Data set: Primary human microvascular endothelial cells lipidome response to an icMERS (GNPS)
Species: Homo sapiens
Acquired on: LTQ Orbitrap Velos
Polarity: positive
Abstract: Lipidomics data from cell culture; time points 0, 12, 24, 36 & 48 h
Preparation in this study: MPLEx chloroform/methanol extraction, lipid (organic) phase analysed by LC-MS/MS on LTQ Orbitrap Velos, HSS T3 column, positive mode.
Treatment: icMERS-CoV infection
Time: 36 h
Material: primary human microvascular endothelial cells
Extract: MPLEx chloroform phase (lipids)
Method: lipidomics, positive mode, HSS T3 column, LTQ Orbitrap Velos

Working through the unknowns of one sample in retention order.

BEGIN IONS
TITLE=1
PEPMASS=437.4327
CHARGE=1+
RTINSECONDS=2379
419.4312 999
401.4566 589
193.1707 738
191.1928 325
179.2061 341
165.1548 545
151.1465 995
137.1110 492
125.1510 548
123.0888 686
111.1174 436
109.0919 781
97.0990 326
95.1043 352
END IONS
Ion formula probably C29H57O2+. This scan alone may not settle the call. Some main peaks are unassigned, so the spectrum may be mixed.

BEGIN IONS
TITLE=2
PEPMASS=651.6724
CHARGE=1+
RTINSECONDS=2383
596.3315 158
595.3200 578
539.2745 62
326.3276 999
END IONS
Ion formula C42H87N2O2+; adduct and structure open. This scan alone may not settle the call.

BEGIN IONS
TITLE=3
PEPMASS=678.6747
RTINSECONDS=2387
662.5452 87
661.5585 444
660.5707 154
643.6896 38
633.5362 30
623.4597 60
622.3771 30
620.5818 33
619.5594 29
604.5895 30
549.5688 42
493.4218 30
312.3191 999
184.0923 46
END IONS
Ion formula probably C44H88NO3+. This scan alone may not settle the call. Some main peaks are unassigned, so the spectrum may be mixed.
